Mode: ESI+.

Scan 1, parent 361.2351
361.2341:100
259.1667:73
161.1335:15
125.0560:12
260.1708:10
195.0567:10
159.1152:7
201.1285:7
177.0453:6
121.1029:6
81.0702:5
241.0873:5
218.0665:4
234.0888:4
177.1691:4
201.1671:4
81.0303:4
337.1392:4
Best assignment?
Likely formula C20H34O4 ([M+Na]+, ion C20H34NaO4+). tR 6.7 min.
Peaks: 81.0303 C3H6NaO+; 81.0702 C6H9+; 125.0560 C5H10NaO2+; 161.1335 C12H17+; 259.1667 C15H24NaO2+ loss of C5H10O2; 361.2341 precursor

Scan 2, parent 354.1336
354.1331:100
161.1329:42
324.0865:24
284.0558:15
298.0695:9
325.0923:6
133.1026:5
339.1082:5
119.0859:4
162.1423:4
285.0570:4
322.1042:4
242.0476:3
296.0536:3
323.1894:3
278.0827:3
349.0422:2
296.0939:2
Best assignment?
Tentative composition C20H20NO5+. This scan alone may not settle the call. tR 6.7 min.
Peaks: 119.0859 C9H11+; 133.1026 C10H13+; 278.0827 C17H12NO3+ loss of C3H8O2; 284.0558 C15H10NO5+ loss of C5H10; 296.0536 C16H10NO5+ loss of C4H10; 296.0939 C17H14NO4+ loss of C3H6O; 298.0695 C16H12NO5+ loss of C4H8; 324.0865 C18H14NO5+ loss of C2H6; 354.1331 precursor

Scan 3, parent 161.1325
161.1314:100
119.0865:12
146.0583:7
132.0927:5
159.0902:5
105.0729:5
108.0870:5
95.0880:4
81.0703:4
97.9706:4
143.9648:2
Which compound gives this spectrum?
Tentative composition C12H17+. tR 6.7 min.

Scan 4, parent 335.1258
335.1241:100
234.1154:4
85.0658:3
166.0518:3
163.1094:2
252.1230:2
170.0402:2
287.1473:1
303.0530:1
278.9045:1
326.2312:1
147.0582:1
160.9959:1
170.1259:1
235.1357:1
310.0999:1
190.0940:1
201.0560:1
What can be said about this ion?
Tentative composition C19H20NaO4+. Another ion of the same compound would help confirm this. tR 6.7 min.

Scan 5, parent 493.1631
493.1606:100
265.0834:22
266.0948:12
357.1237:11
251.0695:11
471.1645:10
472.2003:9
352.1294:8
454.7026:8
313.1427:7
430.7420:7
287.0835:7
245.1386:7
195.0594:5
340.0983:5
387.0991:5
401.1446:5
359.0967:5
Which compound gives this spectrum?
Tentative composition C29H26NaO6+. This scan alone may not settle the call. tR 6.7 min.

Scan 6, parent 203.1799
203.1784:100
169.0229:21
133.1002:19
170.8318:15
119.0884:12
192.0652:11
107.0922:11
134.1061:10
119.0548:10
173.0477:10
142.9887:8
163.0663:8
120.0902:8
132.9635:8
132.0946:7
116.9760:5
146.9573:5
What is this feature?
The ion is C15H23+. This scan alone may not settle the call. tR 6.8 min.

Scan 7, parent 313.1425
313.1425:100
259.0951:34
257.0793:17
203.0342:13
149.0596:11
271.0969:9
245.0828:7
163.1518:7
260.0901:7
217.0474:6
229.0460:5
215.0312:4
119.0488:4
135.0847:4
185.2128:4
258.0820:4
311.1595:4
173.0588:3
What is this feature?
Likely formula C19H20O4 ([M+H]+, ion C19H21O4+). tR 6.8 min.
Peaks: 119.0488 C8H7O+ loss of C11H14O3; 149.0596 C9H9O2+ loss of C10H12O2; 173.0588 C11H9O2+ loss of C8H12O2; 203.0342 C11H7O4+ loss of C8H14; 245.0828 C14H13O4+ loss of C5H8; 257.0793 C15H13O4+ loss of C4H8; 259.0951 C15H15O4+ loss of C4H6; 271.0969 C16H15O4+ loss of C3H6; 313.1425 precursor

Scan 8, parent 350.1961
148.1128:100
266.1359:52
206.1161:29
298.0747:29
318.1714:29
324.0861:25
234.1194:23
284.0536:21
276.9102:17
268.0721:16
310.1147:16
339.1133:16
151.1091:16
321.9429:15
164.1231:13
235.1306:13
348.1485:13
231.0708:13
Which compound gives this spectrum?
The ion is C19H28NO5+. This scan alone may not settle the call. Some main peaks are unassigned, so the spectrum may be mixed. tR 6.9 min.

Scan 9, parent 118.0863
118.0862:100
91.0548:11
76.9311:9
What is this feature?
The ion is C5H12NO2+. This scan alone may not settle the call. tR 6.9 min.

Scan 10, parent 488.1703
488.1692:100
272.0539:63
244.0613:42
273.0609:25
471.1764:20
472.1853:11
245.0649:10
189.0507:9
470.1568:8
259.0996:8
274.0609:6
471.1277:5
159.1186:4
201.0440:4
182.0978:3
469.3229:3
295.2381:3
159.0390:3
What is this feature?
Tentative formulas, best first: C20H30N3O9S+ (78% of fragment height). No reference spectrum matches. tR 6.9 min.

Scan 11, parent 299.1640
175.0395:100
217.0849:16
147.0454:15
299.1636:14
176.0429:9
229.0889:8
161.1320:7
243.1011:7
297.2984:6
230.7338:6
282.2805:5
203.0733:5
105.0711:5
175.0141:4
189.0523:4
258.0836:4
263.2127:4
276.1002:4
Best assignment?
The ion is C19H23O3+. This scan alone may not settle the call. tR 6.9 min.
Peaks: 105.0711 C8H9+ loss of C11H14O3; 147.0454 C9H7O2+ loss of C10H16O; 161.1320 C12H17+ loss of C7H6O3; 175.0395 C10H7O3+ loss of C9H16; 217.0849 C13H13O3+ loss of C6H10; 243.1011 C15H15O3+ loss of C4H8; 299.1636 precursor

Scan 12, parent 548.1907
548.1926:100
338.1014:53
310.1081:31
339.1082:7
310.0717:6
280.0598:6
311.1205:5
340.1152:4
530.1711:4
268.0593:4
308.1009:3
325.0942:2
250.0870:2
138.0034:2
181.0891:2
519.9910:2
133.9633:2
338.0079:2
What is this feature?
Likely formula C30H29NO9 ([M+H]+, ion C30H30NO9+). tR 6.9 min.
Ranked candidates for C30H29NO9 [M+H]+: COc1cc(C2Oc3ccc4c(=O)c5c(O)cc6c(c5n(C)c4c3OC2CO)C=CC(C)(C)O6)cc(OC)c1O, p=0.31; not listed, p=0.69
Peaks: 268.0593 C15H10NO4+; 280.0598 C16H10NO4+; 310.0717 C17H12NO5+; 310.1081 C18H16NO4+; 338.1014 C19H16NO5+; 339.1082 C16H19O8+; 548.1926 precursor

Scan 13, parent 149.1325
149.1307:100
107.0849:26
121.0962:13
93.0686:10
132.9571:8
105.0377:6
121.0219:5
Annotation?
Neutral losses: C3H6 to 107.0849. No confident formula. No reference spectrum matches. tR 7.0 min.

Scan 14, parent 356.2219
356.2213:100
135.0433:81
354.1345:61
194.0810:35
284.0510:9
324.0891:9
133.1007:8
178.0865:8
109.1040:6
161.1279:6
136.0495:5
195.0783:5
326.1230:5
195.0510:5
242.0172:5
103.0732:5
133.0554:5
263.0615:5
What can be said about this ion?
Tentative composition C22H30NO3+. tR 7.0 min.
Peaks: 133.1007 C10H13+; 135.0433 C8H7O2+; 178.0865 C10H12NO2+ loss of C12H18O; 194.0810 C10H12NO3+ loss of C12H18; 356.2213 precursor

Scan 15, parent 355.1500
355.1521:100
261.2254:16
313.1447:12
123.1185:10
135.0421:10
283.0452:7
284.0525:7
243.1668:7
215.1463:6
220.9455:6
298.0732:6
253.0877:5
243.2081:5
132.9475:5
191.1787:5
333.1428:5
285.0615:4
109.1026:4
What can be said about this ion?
Tentative composition C19H24NaO5+. Another ion of the same compound would help confirm this. tR 7.0 min.

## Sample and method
Sample origin: Citrus sinensis
MS platform: maXis 4G
Preparation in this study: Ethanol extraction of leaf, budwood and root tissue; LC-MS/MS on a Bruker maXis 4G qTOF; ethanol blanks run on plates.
Health: Survivor
Extract: ethanol
Strain: Hamlin scion
Disease rating: 1
Genotype: rootstock Swingle
Material: Roots
Setting: orchard grove
Study: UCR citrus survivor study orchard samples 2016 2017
